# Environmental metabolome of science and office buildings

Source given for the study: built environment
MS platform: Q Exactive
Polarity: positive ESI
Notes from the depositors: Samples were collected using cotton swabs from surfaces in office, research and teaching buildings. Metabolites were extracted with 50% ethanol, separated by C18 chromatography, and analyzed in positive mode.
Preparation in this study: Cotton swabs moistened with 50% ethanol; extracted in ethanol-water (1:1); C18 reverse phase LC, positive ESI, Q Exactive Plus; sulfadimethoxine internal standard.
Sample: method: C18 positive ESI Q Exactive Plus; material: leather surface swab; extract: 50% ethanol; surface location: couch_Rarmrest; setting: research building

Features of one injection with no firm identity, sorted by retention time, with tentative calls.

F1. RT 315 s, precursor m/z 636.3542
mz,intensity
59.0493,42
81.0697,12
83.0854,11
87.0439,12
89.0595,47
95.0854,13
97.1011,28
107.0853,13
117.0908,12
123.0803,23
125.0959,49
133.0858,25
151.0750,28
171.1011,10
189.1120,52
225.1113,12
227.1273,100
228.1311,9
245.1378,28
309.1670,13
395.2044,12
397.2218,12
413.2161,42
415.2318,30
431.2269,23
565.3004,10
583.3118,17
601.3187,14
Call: By mass alone: 171.1011 C9H15O3+, 133.0858 C6H13O3+, 125.0959 C8H13O+, 123.0803 C8H11O+, 117.0908 C6H13O2+, 107.0853 C8H11+, 97.1011 C7H13+, 95.0854 C7H11+, 89.0595 C4H9O2+, 87.0439 C4H7O2+, 83.0854 C6H11+, 81.0697 C6H9+, 59.0493 C3H7O+. Possible markers: 133.0858 (polyethylene glycol unit), 89.0595 (polyethylene glycol unit).

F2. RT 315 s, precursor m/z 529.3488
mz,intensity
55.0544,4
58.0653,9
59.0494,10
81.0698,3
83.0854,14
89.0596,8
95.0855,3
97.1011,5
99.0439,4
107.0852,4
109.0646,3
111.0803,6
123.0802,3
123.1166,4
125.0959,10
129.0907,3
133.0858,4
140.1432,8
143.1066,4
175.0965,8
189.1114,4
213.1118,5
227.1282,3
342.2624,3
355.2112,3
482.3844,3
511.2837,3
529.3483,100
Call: Candidate ion formulas, none certain: C27H49N2O8+ 0.14. By mass alone: 143.1066 C8H15O2+, 140.1432 C9H18N+, 133.0858 C6H13O3+, 129.0907 C7H13O2+, 125.0959 C8H13O+, 123.1166 C9H15+, 123.0802 C8H11O+, 111.0803 C7H11O+, 109.0646 C7H9O+, 107.0852 C8H11+, 99.0439 C5H7O2+, 97.1011 C7H13+, 95.0855 C7H11+, 89.0596 C4H9O2+, 83.0854 C6H11+, 81.0698 C6H9+, 59.0494 C3H7O+, 58.0653 C3H8N+, 55.0544 C4H7+. Possible markers: 133.0858 (polyethylene glycol unit), 89.0596 (polyethylene glycol unit).

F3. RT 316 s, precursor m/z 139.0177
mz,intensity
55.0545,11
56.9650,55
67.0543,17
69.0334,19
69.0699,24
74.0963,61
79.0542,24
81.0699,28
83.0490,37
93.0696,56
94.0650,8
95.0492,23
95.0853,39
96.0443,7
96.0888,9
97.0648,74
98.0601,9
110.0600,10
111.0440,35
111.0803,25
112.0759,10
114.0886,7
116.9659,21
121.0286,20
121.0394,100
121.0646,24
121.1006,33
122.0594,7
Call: By mass alone: 55.0545 C4H7+.

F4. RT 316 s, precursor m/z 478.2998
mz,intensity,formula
55.0545,12,C4H7+
59.0493,15,C3H7O+
81.0698,13,C6H9+
85.0646,12,C5H9O+
89.0596,12,C4H9O2+
93.0697,15,C7H9+
95.0854,17,C7H11+
97.1011,24,C7H13+
99.0440,23,C5H7O2+
101.0596,14,C5H9O2+
107.0853,24,C8H11+
109.0646,12,C7H9O+
109.1010,13,C8H13+
121.1012,12,C9H13+
125.0959,55,C8H13O+
135.1166,34,C10H15+
153.0910,14,C9H13O2+
153.1272,27,C10H17O+
163.1115,15,C11H15O+
189.1119,57,C9H17O4+
217.1430,44,C11H21O4+
227.1272,64,C12H19O4+
245.1379,100,C12H21O5+
255.1585,67,C14H23O4+
273.1690,71,C14H25O5+
316.2838,20,C18H38NO3+
425.2524,31,C23H37O7+ loss of 2 H2O + NH3
443.2639,72,C23H39O8+ loss of H2O + NH3
Call: Ion formula probably C23H44NO9+.

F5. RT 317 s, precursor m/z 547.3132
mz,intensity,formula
55.0545,22,C4H7+
69.0698,22,C5H9+
83.0854,86,C6H11+
89.0595,22,C4H9O2+
97.1010,58,C7H13+
107.0854,21,C8H11+
111.0803,59,C7H11O+
125.0958,97,C8H13O+
129.0908,35,C7H13O2+
143.0700,46,C7H11O3+
157.0858,26,C8H13O3+
175.0962,96,C8H15O4+
189.1118,96,C9H17O4+
199.0962,21,C10H15O4+
213.1116,88,C11H17O4+
227.1273,100,C12H19O4+
231.1218,30,C11H19O5+
245.1377,42,C12H21O5+
341.1947,38,C18H29O6+
355.2109,44,C19H31O6+
359.2058,33,C18H31O7+
369.2266,25,C20H33O6+
373.2213,46,C19H33O7+
387.1996,32,C19H31O8+
387.2384,19,C20H35O7+
401.2161,31,C20H33O8+
511.2888,43,C27H43O9+ loss of 2 H2O
529.3002,43,C27H45O10+ loss of H2O
Call: Ion formula probably C27H47O11+.

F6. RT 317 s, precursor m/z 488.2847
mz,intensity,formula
59.0493,18,C3H7O+
67.0543,6,C5H7+
71.0490,6,C4H7O+
81.0699,10,C6H9+
83.0491,7,C5H7O+
89.0595,7,C4H9O2+
93.0697,12,C7H9+
95.0490,6,C6H7O+
95.0855,10,C7H11+
97.1010,10,C7H13+
99.0440,9,C5H7O2+
101.0596,6,C5H9O2+
107.0854,14,C8H11+
109.0647,6,C7H9O+
109.1009,10,C8H13+
121.1012,6,C9H13+
125.0959,20,C8H13O+
135.1165,12,C10H15+
145.1007,8,C11H13+
149.0958,7,C10H13O+
163.1115,20,C11H15O+
189.1119,14,C9H17O4+
227.1273,100,C12H19O4+
228.1308,7,
245.1377,30,C12H21O5+
283.1534,10,C15H23O5+
453.2473,35,C24H37O8+ loss of H2O + NH3
454.2480,6,
Call: Ion formula probably C24H42NO9+. Another ion of the same compound would help confirm this.

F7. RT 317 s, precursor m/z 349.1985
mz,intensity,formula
58.0652,2,
81.0698,2,C6H9+
91.0540,7,C7H7+
93.0698,2,C7H9+
95.0489,1,C6H7O+
95.0854,2,C7H11+
99.0438,2,C5H7O2+
107.0852,2,C8H11+
109.0644,1,C7H9O+
111.0803,1,C7H11O+
119.0853,6,C9H11+
121.1010,1,C9H13+
123.0803,1,C8H11O+
125.0959,2,C8H13O+
135.0805,1,C9H11O+
147.1169,1,C11H15+
149.0955,2,C10H13O+
151.1115,1,C10H15O+
161.0956,1,C11H13O+
163.1115,1,C11H15O+
165.0902,1,C10H13O2+
179.1068,1,C11H15O2+
183.1016,1,C10H15O3+
187.1329,1,C10H19O3+
251.1253,1,C12H20NaO4+ loss of C6H10O
256.2629,4,
331.1895,3,
349.1981,100,C18H30NaO5+ (precursor)
Call: Ion formula probably C18H30NaO5+.

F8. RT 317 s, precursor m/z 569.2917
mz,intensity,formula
55.0544,1,C4H7+
59.0493,2,C3H7O+
69.0699,1,C5H9+
83.0853,3,C6H11+
89.0596,4,C4H9O2+
95.0854,1,C7H11+
97.1010,3,C7H13+
107.0853,2,C8H11+
111.0802,2,C7H11O+
125.0958,5,C8H13O+
133.0857,2,C6H13O3+
175.0959,2,C8H15O4+
183.0629,2,C7H12NaO4+
183.0992,3,C8H16NaO3+
189.1121,4,C9H17O4+
197.0782,2,C8H14NaO4+
211.0938,6,C9H16NaO4+
213.1114,2,C11H17O4+
227.1272,5,C12H19O4+
245.1374,2,C12H21O5+
381.1876,11,C18H30NaO7+
382.1916,1,
395.2034,5,C19H32NaO7+
409.1801,3,
409.2191,5,C20H34NaO7+
423.1968,2,C20H32NaO8+
437.2134,1,C21H34NaO8+
569.2914,100,C27H46NaO11+ (precursor)
Call: Ion formula probably C27H46NaO11+.
